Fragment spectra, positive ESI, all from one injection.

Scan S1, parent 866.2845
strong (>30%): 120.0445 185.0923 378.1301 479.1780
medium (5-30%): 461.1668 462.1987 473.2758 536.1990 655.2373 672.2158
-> No confident match or formula. Retention time: 4.4 min.

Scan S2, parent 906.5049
strong (>30%): 110.0714 [C5H8N3+] 412.1949 [C16H26N7O6+] 464.1887 481.2163 609.2748 906.5054 [C41H68N11O12+ precursor]
medium (5-30%): 335.1470 632.3768 888.4933 [C41H66N11O11+] 889.4829
-> Tentatively CC(C)CCCCCCCCCC(=O)NC(C(=O)NCC(=O)NC(C)C(=O)NC1COC(=O)C(CCC(N)=O)NC(=O)C(CCC(N)=O)NC(=O)C(Cc2cnc[nH]2)NC1=O)C(C)O or a related isomer (C41H67N11O12, [M+H]+). Retention time: 5.4 min.

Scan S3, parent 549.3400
strong (>30%): 180.1133 [C9H14N3O+] 293.1975 [C15H25N4O2+] 321.1925 [C16H25N4O3+]
medium (5-30%): 207.1245 [C10H15N4O+] 208.1078 [C10H14N3O2+] 229.1549 [C11H21N2O3+] 275.1869 [C15H23N4O+] 294.2014 322.1960
weak (<5%): 181.1166
-> C27H45N6O6+; most likely C27H44N6O6 as [M+H]+. No structure assigned. Retention time: 3.1 min.

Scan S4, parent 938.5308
strong (>30%): 110.0714 [C5H8N3+] 426.2105 [C17H28N7O6+] 650.3889 667.4148 778.4467 938.5316 [C42H72N11O13+ precursor]
medium (5-30%): 266.1252 [C11H16N5O3+] 622.3937 632.3770 641.3010
-> C42H72N11O13+; most likely C42H71N11O13 as [M+H]+. No structure assigned. Likely class: Polypeptides. Retention time: 5.4 min.
Chance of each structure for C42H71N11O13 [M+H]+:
  CCCCCCCCCCCCCC(=O)NC(CO)C(=O)NCC(=O)NC(C)C(=O)NC(CO)C(=O)NC(Cc1cnc[nH]1)C(=O)NC(CCC(N)=O)C(=O)NC(CCC(N)=O)C(=O)OC (in silico) (10%)
  other (90%)

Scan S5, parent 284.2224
strong (>30%): 121.1014 [C9H13+] 177.1640 [C13H21+] 284.2224 [C16H30NO3+ precursor]
medium (5-30%): 105.0700 [C8H9+] 109.1014 [C8H13+] 120.0810 [C8H10N+] 135.1168 [C10H15+] 166.0865 195.1744 [C13H23O+] 238.2168 [C15H28NO+]
-> Likely the lipid FA 13:1 amide of alanine (C16H29NO3, [M+H]+). Retention time: 4.8 min.

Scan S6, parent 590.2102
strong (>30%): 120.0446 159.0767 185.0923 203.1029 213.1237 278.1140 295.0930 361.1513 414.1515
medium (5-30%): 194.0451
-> By mass alone: 159.0767 C6H11N2O3+. Retention time: 3.0 min.

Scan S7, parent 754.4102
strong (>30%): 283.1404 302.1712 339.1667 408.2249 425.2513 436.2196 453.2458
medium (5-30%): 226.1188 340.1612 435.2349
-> No annotation. Retention time: 2.9 min.

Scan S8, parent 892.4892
strong (>30%): 110.0714 [C5H8N3+] 335.1468 464.1900 [C19H26N7O7+] 481.2160 609.2744 [C24H37N10O9+] 618.3611 875.4626 [C40H63N10O12+] 892.4892 [C40H66N11O12+ precursor]
medium (5-30%): 257.1245 [C10H17N4O4+] 412.1945
-> Tentatively Kurstakin 3, CC(C)CCCCCCCCC(=O)NC(C(=O)NCC(=O)NC(C)C(=O)NC1COC(=O)C(CCC(N)=O)NC(=O)C(CCC(N)=O)NC(=O)C(Cc2ncc[nH]2)NC1=O)C(C)O or a related isomer (C40H65N11O12, [M+H]+). Retention time: 5.1 min.

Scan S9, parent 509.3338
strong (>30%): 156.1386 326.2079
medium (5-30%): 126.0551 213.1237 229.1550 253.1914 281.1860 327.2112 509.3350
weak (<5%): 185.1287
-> By mass alone: 156.1386 C9H18NO+, 126.0551 C6H8NO2+. Ranked ion formulas (unconfirmed): C26H45N4O6+ 0.36. Retention time: 3.2 min.

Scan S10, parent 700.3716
strong (>30%): 247.1114 401.1859
medium (5-30%): 155.0817 [C7H11N2O2+] 248.1153 304.1329 402.1892 500.2531 [C22H38N5O6S+]
weak (<5%): 129.1023 252.1345 [C12H18N3O3+] 282.1813 [C14H24N3O3+]
-> C31H54N7O9S+; most likely C31H53N7O9S as [M+H]+. No structure assigned. Retention time: 3.0 min.
Chance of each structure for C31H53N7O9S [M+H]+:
  CSCCC(NC(=O)C1CCCN1C(=O)CNC(=O)C1CCCN1C(=O)C(NC(=O)C(NC(=O)C(N)C(C)C)C(C)O)C(C)C)C(=O)O (in silico) (16%)
  other (84%)

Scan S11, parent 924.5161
strong (>30%): 110.0714 [C5H8N3+] 778.4476 924.5157 [C41H70N11O13+ precursor]
medium (5-30%): 266.1254 [C11H16N5O3+] 353.1580 412.1943 627.2866 632.3766 650.3873 667.4159
-> Tentative composition C41H70N11O13+. Another ion of the same compound would help confirm this. Retention time: 5.4 min.

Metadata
Sample origin: Bacillus sp. BC15
Instrument: Q Exactive
Preparation in this study: Culture supernatant dried, extracted with methanol:water 1:1; reverse phase C18 LC-MS/MS on Q Exactive, positive electrospray ionization.
This injection: material: culture supernatant; method: C18 reverse phase, positive mode, Q Exactive; medium: R2A; extract: methanol-water (1:1); strain: Bacillus sp. BC15
Dataset: Populus trees 153 microbial isolates
Accession: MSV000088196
